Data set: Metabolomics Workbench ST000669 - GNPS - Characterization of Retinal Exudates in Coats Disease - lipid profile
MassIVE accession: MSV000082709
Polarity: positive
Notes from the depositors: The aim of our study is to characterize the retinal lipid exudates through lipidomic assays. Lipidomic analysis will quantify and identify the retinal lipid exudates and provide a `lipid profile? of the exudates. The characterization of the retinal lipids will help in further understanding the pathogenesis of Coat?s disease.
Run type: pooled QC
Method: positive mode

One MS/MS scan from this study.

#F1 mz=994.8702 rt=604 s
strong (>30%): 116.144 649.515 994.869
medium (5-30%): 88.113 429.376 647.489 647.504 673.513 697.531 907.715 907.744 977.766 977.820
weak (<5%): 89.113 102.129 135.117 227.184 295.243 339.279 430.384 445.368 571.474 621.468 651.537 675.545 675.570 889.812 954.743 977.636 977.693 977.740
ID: Low-mass fragments fit 135.117 C10H15+, 88.113 C5H14N+.
